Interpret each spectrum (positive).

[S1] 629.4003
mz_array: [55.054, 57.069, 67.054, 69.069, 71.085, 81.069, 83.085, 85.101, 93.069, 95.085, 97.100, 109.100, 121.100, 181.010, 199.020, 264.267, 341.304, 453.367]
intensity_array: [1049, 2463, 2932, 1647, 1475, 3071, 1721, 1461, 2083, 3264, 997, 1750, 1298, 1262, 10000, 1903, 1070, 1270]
Mass differences fit C6H8O6 to 453.367. C35H58NaO8+; most likely C35H58O8 as [M+Na]+. No structure assigned. Estimated probability 0.87. RT 15.2 min.

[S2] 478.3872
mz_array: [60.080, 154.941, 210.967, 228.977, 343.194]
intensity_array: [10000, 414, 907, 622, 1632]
Best ion formula, uncertain: C29H52NO4+. Estimated probability 0.81. RT 15.2 min.

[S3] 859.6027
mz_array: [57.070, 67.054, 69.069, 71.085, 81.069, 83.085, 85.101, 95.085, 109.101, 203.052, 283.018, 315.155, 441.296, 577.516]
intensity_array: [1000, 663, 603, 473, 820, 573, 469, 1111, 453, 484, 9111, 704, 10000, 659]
Best ion formula, uncertain: C52H84NaO8+. Estimated probability 0.59. RT 15.2 min.

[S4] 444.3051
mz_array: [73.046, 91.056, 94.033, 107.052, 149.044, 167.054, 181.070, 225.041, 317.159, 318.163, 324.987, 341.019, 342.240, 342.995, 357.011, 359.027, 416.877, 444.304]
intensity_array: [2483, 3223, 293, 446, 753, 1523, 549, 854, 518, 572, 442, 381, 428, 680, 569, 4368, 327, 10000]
Reads as siloxane background ion. Estimated probability 0.95. RT 15.2 min.

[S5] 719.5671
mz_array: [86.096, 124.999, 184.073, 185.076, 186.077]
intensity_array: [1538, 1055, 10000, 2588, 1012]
Fragment formulas: 184.073 C5H15NO4P+, 86.096 C5H12N+. C39H80N2O7P+; most likely C39H79N2O7P as [M+H]+. No structure assigned. Estimated probability 0.89. RT 15.2 min.

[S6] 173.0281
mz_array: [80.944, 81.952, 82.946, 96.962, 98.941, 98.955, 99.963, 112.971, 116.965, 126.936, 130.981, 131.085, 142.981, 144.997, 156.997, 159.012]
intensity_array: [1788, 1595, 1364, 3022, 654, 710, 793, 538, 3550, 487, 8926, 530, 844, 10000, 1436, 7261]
Reads as inorganic or metal-containing ion. This scan alone may not settle the call. Estimated probability 0.78. RT 15.2 min.

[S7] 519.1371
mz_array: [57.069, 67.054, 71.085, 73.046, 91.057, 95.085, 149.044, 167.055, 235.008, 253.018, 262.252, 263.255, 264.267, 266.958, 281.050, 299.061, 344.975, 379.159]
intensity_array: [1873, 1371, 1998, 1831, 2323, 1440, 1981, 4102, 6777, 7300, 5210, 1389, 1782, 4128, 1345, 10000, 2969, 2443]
By mass alone: 95.085 C7H11+, 71.085 C5H11+, 67.054 C5H7+, 57.069 C4H9+. RT 15.1 min.

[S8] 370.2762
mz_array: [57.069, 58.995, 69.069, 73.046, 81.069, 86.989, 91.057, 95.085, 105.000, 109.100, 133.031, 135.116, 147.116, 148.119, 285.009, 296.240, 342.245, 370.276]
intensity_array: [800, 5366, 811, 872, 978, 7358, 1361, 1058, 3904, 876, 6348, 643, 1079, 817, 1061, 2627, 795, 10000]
Mass differences fit C2H4 to 342.245. By mass alone: 147.116 C11H15+, 135.116 C10H15+, 109.100 C8H13+, 95.085 C7H11+, 81.069 C6H9+, 69.069 C5H9+, 57.069 C4H9+. Formula candidates: C21H40NO2S+ (85% of fragment height). RT 15.2 min.

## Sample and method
Organism or sample type: Homo sapiens
MS platform: Orbitrap Fusion Lumos
Material: plasma (NIST SRM 1950)
Extract: cold ethanol protein precipitation
Method: C18 HSS T3, positive mode
Title: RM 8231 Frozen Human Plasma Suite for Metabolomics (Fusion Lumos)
